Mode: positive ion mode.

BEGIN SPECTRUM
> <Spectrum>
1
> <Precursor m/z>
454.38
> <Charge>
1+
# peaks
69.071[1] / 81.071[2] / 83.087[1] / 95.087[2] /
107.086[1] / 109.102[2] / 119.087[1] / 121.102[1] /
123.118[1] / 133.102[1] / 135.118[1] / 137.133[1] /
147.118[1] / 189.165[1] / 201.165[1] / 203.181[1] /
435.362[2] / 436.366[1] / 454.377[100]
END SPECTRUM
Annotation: Best ion formula, uncertain: C31H49O2+. The selected precursor is its M+1 isotope peak. Confidence 0.51. It comes off at 526 s.

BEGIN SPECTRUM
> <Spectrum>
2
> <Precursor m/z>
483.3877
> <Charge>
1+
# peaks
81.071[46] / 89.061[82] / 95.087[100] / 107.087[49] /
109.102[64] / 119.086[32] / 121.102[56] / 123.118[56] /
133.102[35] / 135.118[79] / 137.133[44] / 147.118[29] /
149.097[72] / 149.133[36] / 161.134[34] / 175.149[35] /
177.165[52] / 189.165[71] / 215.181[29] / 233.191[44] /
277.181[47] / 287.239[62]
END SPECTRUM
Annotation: Fragments with one fitting formula: 161.134 C12H17+, 149.133 C11H17+, 137.133 C10H17+, 119.086 C9H11+, 109.102 C8H13+, 107.087 C8H11+, 95.087 C7H11+, 89.061 C4H9O2+, 81.071 C6H9+. Commonly read as 89.061 (polyethylene glycol unit), though other structures fit. It comes off at 527 s.

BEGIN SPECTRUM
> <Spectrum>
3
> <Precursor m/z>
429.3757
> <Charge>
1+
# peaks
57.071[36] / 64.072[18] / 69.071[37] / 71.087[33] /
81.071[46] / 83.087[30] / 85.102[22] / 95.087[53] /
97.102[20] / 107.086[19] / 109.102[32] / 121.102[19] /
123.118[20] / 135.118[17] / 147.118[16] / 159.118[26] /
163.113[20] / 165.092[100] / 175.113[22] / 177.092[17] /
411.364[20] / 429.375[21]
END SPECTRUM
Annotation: Fragments with one fitting formula: 109.102 C8H13+, 107.086 C8H11+, 97.102 C7H13+, 95.087 C7H11+, 85.102 C6H13+, 83.087 C6H11+, 81.071 C6H9+, 71.087 C5H11+, 69.071 C5H9+, 57.071 C4H9+. It comes off at 527 s.

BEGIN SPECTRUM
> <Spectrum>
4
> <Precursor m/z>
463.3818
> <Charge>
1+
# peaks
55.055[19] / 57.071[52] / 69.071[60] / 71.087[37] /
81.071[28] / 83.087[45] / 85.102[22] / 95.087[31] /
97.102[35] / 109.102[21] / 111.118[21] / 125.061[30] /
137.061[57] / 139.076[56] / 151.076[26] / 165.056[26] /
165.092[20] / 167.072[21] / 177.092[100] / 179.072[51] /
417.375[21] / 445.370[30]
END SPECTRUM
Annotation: Fragments with one fitting formula: 111.118 C8H15+, 109.102 C8H13+, 97.102 C7H13+, 95.087 C7H11+, 85.102 C6H13+, 83.087 C6H11+, 81.071 C6H9+, 71.087 C5H11+, 69.071 C5H9+, 57.071 C4H9+, 55.055 C4H7+. It comes off at 527 s.

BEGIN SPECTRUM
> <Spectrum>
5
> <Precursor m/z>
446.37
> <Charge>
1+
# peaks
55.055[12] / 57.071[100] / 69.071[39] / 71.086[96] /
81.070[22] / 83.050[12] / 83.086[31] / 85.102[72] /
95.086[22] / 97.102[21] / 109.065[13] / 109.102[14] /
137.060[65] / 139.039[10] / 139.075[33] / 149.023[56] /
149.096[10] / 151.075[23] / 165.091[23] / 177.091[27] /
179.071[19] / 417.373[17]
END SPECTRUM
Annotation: Best ion formula, uncertain: C29H49O3+. The selected precursor is its M+1 isotope peak. Confidence 0.84. It comes off at 528 s.

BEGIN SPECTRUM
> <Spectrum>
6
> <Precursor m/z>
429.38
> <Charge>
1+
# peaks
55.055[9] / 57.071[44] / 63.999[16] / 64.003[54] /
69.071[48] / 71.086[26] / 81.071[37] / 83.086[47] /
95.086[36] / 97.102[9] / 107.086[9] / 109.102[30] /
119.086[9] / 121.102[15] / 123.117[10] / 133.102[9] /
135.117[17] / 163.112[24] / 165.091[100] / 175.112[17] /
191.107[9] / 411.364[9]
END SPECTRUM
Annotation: Fragments with one fitting formula: 119.086 C9H11+, 109.102 C8H13+, 107.086 C8H11+, 97.102 C7H13+, 95.086 C7H11+, 83.086 C6H11+, 81.071 C6H9+, 71.086 C5H11+, 69.071 C5H9+, 57.071 C4H9+, 55.055 C4H7+. It comes off at 530 s.

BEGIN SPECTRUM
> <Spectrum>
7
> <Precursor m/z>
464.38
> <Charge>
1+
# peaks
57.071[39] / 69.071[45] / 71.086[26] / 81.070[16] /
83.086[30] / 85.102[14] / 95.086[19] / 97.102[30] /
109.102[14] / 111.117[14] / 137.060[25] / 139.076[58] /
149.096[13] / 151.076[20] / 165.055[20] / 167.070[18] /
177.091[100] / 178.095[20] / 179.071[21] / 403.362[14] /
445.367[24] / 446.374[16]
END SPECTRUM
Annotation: Composition C29H51O4+; not identified further. The selected precursor is its M+1 isotope peak. Confidence 0.96. It comes off at 531 s.

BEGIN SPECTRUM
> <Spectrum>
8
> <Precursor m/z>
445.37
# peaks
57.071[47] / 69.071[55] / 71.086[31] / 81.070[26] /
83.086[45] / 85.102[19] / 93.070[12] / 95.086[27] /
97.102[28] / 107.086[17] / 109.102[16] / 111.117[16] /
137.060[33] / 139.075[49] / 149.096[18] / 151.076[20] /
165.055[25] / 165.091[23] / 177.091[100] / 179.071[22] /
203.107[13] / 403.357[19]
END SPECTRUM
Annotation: Fragments with one fitting formula: 111.117 C8H15+, 109.102 C8H13+, 107.086 C8H11+, 97.102 C7H13+, 95.086 C7H11+, 93.070 C7H9+, 85.102 C6H13+, 83.086 C6H11+, 81.070 C6H9+, 71.086 C5H11+, 69.071 C5H9+, 57.071 C4H9+. It comes off at 532 s.

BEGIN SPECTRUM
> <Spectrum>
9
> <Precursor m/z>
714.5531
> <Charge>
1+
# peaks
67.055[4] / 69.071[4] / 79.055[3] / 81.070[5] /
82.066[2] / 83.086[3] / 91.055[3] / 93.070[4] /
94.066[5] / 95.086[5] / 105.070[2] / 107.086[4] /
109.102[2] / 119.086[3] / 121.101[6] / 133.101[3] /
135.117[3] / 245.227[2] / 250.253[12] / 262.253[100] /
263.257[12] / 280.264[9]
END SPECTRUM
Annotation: Fragments with one fitting formula: 95.086 C7H11+, 94.066 C6H8N+, 81.070 C6H9+. It comes off at 532 s.

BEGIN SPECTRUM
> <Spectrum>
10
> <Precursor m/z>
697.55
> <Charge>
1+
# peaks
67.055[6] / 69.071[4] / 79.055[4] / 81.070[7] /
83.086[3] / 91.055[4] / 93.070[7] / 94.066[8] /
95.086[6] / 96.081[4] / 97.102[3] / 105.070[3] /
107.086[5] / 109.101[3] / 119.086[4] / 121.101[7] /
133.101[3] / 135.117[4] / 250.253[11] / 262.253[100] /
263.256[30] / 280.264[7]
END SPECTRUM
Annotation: Fragments with one fitting formula: 95.086 C7H11+, 94.066 C6H8N+, 93.070 C7H9+, 81.070 C6H9+, 67.055 C5H7+. It comes off at 532 s.

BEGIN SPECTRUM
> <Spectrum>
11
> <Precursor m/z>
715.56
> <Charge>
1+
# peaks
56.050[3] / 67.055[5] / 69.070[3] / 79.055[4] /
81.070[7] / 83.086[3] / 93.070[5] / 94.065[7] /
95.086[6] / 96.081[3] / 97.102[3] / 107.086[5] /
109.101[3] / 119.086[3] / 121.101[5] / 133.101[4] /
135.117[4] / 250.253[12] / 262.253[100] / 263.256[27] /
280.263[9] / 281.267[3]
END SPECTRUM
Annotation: Fragments with one fitting formula: 107.086 C8H11+, 95.086 C7H11+, 94.065 C6H8N+, 81.070 C6H9+, 67.055 C5H7+. It comes off at 533 s.

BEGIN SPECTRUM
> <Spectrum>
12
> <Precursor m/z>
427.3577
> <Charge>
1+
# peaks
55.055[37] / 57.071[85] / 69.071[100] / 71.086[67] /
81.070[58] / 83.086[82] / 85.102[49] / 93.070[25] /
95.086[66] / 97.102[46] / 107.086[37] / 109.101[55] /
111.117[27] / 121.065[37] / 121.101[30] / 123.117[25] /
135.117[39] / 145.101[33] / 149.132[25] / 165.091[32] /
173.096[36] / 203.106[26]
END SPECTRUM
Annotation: Fragments with one fitting formula: 111.117 C8H15+, 109.101 C8H13+, 107.086 C8H11+, 97.102 C7H13+, 95.086 C7H11+, 93.070 C7H9+, 85.102 C6H13+, 83.086 C6H11+, 81.070 C6H9+, 71.086 C5H11+, 69.071 C5H9+, 57.071 C4H9+, 55.055 C4H7+. It comes off at 533 s.

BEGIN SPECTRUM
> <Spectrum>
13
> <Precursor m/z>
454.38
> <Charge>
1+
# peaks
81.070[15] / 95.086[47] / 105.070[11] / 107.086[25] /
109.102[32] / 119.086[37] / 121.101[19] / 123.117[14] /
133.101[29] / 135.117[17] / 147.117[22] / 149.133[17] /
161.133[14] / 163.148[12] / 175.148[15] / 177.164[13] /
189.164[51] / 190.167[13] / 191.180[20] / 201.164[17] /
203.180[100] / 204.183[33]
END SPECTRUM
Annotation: Best ion formula, uncertain: C31H49O2+. The selected precursor is its M+1 isotope peak. Confidence 0.74. It comes off at 533 s.

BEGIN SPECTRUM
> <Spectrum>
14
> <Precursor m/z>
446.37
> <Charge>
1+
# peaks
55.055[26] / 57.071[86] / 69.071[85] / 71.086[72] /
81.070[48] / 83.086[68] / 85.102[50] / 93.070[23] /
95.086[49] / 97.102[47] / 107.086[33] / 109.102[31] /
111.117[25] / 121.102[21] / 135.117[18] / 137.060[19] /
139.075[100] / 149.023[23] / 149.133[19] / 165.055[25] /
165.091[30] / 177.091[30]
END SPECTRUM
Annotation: Best ion formula, uncertain: C29H49O3+. The selected precursor is its M+1 isotope peak. Confidence 0.73. It comes off at 533 s.

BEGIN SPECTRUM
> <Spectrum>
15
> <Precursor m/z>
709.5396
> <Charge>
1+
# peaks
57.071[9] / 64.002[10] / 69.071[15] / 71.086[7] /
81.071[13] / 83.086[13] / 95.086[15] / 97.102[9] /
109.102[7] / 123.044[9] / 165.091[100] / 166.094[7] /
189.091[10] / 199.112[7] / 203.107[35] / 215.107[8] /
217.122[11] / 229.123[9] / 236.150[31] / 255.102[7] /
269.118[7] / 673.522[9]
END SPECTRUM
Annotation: Fragments with one fitting formula: 109.102 C8H13+, 97.102 C7H13+, 95.086 C7H11+, 83.086 C6H11+, 81.071 C6H9+, 71.086 C5H11+, 69.071 C5H9+, 57.071 C4H9+. It comes off at 534 s.

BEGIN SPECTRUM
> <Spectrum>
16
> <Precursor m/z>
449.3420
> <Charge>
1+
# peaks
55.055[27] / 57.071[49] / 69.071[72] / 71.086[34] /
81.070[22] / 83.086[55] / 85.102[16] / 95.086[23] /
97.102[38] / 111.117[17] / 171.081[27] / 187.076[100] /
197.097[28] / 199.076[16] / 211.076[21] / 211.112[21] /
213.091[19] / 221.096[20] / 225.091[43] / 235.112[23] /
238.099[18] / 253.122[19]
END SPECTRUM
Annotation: Fragments with one fitting formula: 111.117 C8H15+, 97.102 C7H13+, 95.086 C7H11+, 85.102 C6H13+, 83.086 C6H11+, 81.070 C6H9+, 71.086 C5H11+, 69.071 C5H9+, 57.071 C4H9+, 55.055 C4H7+. It comes off at 534 s.

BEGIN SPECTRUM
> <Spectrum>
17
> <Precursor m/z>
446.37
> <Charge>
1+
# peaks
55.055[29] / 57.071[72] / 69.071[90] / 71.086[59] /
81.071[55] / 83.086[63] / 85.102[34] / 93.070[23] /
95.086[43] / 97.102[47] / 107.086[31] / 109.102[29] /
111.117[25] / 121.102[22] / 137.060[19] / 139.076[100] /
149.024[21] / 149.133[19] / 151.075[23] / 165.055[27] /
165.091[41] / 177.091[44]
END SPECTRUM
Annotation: Best ion formula, uncertain: C29H49O3+. The selected precursor is its M+1 isotope peak. Confidence 0.63. It comes off at 537 s.

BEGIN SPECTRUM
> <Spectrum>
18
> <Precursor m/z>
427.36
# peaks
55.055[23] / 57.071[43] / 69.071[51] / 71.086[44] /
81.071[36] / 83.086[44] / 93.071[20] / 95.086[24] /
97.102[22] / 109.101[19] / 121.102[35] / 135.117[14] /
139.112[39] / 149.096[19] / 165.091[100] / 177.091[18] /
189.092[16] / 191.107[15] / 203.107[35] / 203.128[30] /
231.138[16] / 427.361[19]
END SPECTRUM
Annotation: Fragments with one fitting formula: 109.101 C8H13+, 97.102 C7H13+, 95.086 C7H11+, 93.071 C7H9+, 83.086 C6H11+, 81.071 C6H9+, 71.086 C5H11+, 69.071 C5H9+, 57.071 C4H9+, 55.055 C4H7+. It comes off at 537 s.

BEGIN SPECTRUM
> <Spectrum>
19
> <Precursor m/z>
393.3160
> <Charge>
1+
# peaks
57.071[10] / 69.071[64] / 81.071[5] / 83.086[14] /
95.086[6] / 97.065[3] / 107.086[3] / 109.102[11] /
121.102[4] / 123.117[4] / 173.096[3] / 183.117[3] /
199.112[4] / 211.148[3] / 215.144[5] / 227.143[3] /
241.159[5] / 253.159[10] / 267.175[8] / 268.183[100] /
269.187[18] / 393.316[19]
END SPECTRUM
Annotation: Fragments with one fitting formula: 109.102 C8H13+, 95.086 C7H11+, 83.086 C6H11+, 81.071 C6H9+, 69.071 C5H9+, 57.071 C4H9+. It comes off at 537 s.

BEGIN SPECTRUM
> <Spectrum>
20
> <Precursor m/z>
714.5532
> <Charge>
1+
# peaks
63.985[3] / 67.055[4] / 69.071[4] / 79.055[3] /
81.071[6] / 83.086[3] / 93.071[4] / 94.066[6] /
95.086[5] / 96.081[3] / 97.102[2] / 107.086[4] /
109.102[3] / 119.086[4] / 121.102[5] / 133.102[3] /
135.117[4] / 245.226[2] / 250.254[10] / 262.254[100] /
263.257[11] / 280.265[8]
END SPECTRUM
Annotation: Fragments with one fitting formula: 94.066 C6H8N+, 81.071 C6H9+. It comes off at 539 s.

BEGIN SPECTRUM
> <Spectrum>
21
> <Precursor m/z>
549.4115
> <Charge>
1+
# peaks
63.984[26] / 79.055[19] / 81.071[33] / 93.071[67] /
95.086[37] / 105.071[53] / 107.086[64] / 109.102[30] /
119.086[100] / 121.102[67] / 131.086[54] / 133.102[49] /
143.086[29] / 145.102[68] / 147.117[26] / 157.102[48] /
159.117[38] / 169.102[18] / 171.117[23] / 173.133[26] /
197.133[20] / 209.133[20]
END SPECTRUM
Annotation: Fragments with one fitting formula: 173.133 C13H17+, 171.117 C13H15+, 169.102 C13H13+, 157.102 C12H13+, 143.086 C11H11+, 131.086 C10H11+, 119.086 C9H11+, 109.102 C8H13+, 107.086 C8H11+, 105.071 C8H9+, 95.086 C7H11+, 93.071 C7H9+, 81.071 C6H9+, 79.055 C6H7+. It comes off at 539 s.

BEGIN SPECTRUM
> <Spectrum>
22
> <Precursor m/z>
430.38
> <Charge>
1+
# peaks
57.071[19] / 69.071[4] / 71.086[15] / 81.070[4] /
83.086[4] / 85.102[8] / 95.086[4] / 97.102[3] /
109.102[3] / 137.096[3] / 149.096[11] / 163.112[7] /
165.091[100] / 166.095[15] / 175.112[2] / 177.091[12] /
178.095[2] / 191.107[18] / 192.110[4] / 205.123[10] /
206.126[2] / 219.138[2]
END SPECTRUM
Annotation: Fragments with one fitting formula: 85.102 C6H13+, 71.086 C5H11+, 57.071 C4H9+. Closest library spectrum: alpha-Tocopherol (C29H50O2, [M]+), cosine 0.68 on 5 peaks; too weak to name it. It comes off at 539 s.

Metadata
Source: Euphorbiaceae
Instrument: Q-Exactive Plus
Preparation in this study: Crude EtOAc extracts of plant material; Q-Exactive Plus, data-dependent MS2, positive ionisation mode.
Material: plant crude extract
Extract: ethyl acetate
Setting: New Caledonia
Method: Q-Exactive Plus, ddMS2, positive mode
Project: New Caledonian Euphorbiaceae part1
